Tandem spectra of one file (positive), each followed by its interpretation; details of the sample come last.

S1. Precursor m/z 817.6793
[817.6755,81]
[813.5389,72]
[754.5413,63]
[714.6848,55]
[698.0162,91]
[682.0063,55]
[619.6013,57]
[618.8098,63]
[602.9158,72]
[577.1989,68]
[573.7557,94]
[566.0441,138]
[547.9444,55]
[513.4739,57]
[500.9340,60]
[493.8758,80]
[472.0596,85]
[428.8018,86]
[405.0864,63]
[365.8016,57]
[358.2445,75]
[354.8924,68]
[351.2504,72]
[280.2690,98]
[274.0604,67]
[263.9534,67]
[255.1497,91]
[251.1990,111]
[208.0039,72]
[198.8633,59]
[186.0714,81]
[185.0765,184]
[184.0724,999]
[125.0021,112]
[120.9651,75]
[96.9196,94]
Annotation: Tentatively the lipid PC O-38:2 (C46H90NO7P, [M+NH4]+). This scan alone may not settle the call. Confidence 0.69. RT 6.4 min.
Peaks:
  251.1990: C16H27O2+
  351.2504: C21H35O4+
  714.6848: C44H93NO3P+
  817.6755: C46H94N2O7P+ precursor

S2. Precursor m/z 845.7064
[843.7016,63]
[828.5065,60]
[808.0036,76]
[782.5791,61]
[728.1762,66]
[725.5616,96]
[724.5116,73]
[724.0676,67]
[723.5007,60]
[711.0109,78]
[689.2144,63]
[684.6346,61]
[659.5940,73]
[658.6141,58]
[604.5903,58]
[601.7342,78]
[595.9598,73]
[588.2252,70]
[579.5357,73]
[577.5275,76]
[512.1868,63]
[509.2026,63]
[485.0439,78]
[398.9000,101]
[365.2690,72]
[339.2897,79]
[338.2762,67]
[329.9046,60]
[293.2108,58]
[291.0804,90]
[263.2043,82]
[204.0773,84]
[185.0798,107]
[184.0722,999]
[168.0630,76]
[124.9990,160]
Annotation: Probably PC O-40:2, C48H94NO7P, as [M+NH4]+. Confidence 0.74. RT 7.0 min.
Peaks:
  124.9990: C2H6O4P+
  185.0798: C9H13O4+
  204.0773: C8H15NO3P+
  293.2108: C18H29O3+

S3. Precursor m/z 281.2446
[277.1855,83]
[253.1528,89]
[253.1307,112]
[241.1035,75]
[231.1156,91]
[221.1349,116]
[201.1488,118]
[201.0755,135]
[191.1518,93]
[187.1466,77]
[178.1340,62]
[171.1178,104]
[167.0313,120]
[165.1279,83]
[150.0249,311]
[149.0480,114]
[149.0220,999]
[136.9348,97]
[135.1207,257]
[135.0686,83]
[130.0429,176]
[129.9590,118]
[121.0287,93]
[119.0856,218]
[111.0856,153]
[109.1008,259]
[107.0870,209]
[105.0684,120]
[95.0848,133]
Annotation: Composition C18H33O2+; not identified further. This scan alone may not settle the call. Some main peaks are unassigned, so the spectrum may be mixed. RT 7.1 min.

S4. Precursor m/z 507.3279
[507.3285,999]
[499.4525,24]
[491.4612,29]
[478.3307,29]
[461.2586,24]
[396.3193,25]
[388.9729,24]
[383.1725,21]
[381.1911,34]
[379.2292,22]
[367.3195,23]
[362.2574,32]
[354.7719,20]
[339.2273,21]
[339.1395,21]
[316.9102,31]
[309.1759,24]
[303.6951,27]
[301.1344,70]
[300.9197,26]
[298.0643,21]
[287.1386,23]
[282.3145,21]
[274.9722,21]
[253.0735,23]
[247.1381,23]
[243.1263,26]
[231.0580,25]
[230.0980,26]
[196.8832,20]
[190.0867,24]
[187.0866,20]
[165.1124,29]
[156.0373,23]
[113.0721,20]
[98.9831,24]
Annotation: Best ion formula, uncertain: C27H48NaO7+. This ion alone may not settle the call. RT 7.3 min.

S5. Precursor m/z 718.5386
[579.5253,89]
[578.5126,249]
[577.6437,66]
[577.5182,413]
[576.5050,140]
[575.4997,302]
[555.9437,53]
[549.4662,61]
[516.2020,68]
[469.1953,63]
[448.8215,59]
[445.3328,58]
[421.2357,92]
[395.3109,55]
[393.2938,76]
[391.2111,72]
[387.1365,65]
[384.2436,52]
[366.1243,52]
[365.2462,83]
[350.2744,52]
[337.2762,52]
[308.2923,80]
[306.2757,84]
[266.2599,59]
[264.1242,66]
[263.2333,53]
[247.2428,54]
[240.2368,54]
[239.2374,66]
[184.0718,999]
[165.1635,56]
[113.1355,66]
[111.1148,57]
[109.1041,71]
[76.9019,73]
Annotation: Composition C39H77NO8P+; not identified further. Class: Glycerophospholipids. This scan alone may not settle the call. Confidence 0.92. RT 7.0 min.
Peaks:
  165.1635: C12H21+
  239.2374: C16H31O+
  247.2428: C18H31+
  306.2757: C20H36NO+
  308.2923: C20H38NO+
  421.2357: C20H38O7P+
  549.4662: C38H61O2+
  575.4997: C37H67O4+
  577.5182: C37H69O4+
  578.5126: C36H68NO4+

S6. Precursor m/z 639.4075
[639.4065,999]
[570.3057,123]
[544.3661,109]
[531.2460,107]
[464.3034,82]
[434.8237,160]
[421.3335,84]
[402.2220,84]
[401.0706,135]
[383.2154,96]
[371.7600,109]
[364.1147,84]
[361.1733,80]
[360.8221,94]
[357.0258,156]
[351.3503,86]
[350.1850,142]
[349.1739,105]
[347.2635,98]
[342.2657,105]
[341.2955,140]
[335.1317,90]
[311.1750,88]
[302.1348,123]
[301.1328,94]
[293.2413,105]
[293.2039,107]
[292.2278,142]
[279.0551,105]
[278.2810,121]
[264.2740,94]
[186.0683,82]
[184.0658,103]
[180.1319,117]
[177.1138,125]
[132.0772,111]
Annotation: Best ion formula, uncertain: C33H60NaO10+. This ion alone may not settle the call. Some main peaks are unassigned, so the spectrum may be mixed. RT 7.3 min.

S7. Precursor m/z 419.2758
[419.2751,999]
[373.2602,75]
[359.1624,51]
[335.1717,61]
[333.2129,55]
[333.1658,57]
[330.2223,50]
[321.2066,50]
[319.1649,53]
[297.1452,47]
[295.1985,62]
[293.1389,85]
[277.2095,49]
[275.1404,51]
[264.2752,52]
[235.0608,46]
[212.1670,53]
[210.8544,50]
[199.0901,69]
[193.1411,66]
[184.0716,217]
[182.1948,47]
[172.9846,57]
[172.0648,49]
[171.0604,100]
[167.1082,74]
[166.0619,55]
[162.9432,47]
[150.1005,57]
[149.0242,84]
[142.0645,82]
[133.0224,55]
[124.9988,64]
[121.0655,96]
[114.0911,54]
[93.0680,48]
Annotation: Small ions: 142.0645 C10H8N+, 121.0655 C8H9O+. RT 7.3 min.

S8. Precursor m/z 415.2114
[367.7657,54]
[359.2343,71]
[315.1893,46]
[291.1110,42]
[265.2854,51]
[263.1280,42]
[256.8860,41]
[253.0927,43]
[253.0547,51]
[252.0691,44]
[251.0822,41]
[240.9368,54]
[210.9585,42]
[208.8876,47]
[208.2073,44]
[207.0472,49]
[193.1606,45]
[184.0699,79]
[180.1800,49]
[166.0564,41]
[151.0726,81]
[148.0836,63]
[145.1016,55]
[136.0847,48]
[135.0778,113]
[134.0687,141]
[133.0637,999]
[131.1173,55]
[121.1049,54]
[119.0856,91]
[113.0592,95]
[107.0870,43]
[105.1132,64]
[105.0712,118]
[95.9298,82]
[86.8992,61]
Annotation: Likely formula C24H30O6 ([M+H]+, ion C24H31O6+). This scan alone may not settle the call. Confidence 0.73. RT 6.5 min.
Peaks:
  113.0592: C6H9O2+
  119.0856: C9H11+
  133.0637: C9H9O+
  145.1016: C11H13+
  263.1280: C15H19O4+
Possible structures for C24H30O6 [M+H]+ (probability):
  Dimethyldibenzylidene sorbitol, Cc1ccc(C2OC3COC(c4ccc(C)c(C)c4)OC3C(C(O)CO)O2)cc1C 0.08
  CCc1ccc(C2OC3COC(c4ccc(CC)cc4)OC3C(C(O)CO)O2)cc1 0.04
  none of these 0.88

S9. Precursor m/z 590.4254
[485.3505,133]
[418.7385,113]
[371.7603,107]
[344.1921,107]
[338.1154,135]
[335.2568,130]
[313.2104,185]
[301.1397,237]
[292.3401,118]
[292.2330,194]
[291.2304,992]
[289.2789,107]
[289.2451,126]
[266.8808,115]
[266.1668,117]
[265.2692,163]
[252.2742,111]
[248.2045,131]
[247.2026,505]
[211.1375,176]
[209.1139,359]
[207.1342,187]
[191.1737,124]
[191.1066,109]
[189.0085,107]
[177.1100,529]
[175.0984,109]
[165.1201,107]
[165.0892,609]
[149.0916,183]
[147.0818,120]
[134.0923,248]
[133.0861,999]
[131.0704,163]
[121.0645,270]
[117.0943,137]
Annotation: [M+NH4]+ of C31H56O9; best candidate, uncertain: CCCCCCCCCc1ccc(OCCOCCOCCOCCOCCOCCOCCOCCO)cc1. RT 7.2 min.

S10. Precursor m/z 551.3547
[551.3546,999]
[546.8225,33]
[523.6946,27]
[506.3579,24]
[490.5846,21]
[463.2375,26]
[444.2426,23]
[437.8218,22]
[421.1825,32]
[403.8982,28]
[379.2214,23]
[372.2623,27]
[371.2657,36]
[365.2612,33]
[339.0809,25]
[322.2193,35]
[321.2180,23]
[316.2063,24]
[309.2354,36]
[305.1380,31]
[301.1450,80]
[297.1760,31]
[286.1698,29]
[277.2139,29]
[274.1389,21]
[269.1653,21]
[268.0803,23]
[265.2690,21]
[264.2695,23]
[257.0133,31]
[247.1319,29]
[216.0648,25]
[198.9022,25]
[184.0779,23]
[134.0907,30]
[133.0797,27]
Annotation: Best ion formula, uncertain: C29H52NaO8+. This ion alone may not settle the call. RT 7.3 min.

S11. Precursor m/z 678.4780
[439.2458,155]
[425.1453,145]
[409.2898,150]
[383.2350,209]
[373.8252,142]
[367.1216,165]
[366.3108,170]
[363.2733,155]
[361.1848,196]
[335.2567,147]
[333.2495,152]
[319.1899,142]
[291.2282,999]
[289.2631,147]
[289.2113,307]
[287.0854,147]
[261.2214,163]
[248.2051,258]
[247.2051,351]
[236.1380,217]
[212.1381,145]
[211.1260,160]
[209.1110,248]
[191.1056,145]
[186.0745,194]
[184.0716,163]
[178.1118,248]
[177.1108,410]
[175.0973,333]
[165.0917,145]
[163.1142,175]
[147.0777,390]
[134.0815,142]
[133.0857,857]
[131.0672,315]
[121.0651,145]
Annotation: Best ion formula, uncertain: C35H68NO11+. This scan alone may not settle the call. RT 7.2 min.

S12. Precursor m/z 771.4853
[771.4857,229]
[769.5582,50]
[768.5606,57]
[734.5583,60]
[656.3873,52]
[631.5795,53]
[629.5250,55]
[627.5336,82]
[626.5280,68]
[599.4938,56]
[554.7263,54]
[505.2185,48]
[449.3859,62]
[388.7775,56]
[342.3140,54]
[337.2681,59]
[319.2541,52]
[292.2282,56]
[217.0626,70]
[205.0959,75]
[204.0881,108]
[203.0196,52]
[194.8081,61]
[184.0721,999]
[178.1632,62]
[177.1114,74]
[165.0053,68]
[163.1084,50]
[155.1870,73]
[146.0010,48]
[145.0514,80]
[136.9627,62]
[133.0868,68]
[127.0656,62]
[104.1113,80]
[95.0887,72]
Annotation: Tentatively the lipid PS 34:5 (C40H68NO10P, [M+NH4]+). Confidence 0.57. RT 7.2 min.
Peaks:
  136.9627: C2H2O5P+
  165.0053: C3H6N2O4P+
  203.0196: C6H8N2O4P+
  204.0881: C11H12N2O2+•
  205.0959: C11H13N2O2+
  337.2681: C16H37N2O5+
  342.3140: C24H40N+
  505.2185: C23H38O10P+
  629.5250: C39H69N2O4+
  656.3873: C34H59NO9P+
  771.4857: C40H72N2O10P+ precursor

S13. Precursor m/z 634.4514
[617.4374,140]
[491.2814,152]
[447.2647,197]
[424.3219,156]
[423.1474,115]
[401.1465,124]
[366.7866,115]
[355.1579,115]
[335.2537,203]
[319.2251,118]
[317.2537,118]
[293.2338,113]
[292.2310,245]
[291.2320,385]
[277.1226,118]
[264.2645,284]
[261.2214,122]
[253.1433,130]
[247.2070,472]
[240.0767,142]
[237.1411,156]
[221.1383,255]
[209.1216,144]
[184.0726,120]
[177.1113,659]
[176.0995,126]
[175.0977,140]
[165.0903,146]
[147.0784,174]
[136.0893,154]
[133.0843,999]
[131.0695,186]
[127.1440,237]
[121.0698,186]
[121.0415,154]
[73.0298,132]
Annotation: [M+NH4]+ of C33H60O10; best candidate, uncertain: Nonoxynol-9, CCCCCCCCCc1ccc(OCCOCCOCCOCCOCCOCCOCCOCCOCCO)cc1. Confidence 0.62. RT 7.2 min.
Peaks:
  131.0695: C6H11O3+
  133.0843: C6H13O3+
  165.0903: C10H13O2+
  175.0977: C11H13NO+•
  177.1113: C8H17O4+
  221.1383: C10H21O5+
  240.0767: C15H12O3+•
  253.1433: C14H21O4+
  261.2214: C18H29O+
  277.1226: C19H17O2+
  291.2320: C19H31O2+
  319.2251: C20H31O3+
  355.1579: C14H27O10+
  491.2814: C24H43O10+
Possible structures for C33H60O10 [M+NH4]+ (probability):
  Nonoxynol-9, CCCCCCCCCc1ccc(OCCOCCOCCOCCOCCOCCOCCOCCOCCO)cc1 0.62
  CCCCCCCCCc1ccccc1OCCOCCOCCOCCOCCOCCOCCOCCOCCO 0.05
  none of these 0.33

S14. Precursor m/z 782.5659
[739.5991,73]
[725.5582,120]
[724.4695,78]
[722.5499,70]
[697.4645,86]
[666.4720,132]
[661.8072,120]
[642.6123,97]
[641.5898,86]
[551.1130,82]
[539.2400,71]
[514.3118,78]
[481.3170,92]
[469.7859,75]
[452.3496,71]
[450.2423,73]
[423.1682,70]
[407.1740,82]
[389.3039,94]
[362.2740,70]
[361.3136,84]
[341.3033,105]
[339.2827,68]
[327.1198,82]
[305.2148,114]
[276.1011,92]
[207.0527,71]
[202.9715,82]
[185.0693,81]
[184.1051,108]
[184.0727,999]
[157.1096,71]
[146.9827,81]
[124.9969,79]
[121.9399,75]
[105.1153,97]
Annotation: Probably PC 36:4, C44H80NO8P, as [M+H]+. Confidence 0.74. RT 6.9 min.
Peaks:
  146.9827: C4H4O4P+
  276.1011: C18H14NO2+
  305.2148: C22H27N+•
  341.3033: C21H41O3+
  389.3039: C25H41O3+
  407.1740: C25H28O3P+
  452.3496: C23H51NO5P+
  666.4720: C42H67O4P+•

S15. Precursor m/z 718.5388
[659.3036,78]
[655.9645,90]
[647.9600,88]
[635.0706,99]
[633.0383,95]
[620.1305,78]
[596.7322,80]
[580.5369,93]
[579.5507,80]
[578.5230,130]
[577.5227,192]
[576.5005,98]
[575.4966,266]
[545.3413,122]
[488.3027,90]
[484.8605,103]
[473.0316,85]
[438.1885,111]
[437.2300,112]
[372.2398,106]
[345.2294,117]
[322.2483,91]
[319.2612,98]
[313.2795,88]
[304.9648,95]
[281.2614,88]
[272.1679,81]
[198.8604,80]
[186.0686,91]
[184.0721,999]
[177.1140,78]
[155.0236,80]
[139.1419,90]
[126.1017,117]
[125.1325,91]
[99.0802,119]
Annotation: Neutral losses: C2H8NO4P to 577.5227. Small ions: 126.1017 C6H12N3+, 125.1325 C9H17+. RT 6.4 min.

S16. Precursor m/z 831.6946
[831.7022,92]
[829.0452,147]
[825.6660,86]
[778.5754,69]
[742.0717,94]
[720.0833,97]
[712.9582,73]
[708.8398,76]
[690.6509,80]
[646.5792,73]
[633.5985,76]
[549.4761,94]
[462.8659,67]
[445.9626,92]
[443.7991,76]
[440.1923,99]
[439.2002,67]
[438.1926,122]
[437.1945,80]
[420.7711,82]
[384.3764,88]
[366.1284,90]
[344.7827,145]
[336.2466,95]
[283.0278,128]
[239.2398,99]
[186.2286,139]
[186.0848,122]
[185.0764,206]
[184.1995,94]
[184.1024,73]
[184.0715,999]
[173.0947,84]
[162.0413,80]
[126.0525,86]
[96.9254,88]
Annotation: Best ion formula, uncertain: C47H96N2O7P+. This scan alone may not settle the call. RT 6.4 min.

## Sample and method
Instrument: maXis
Run details: run type: blank
Dataset: WinCF pH Experiment Dec 2015
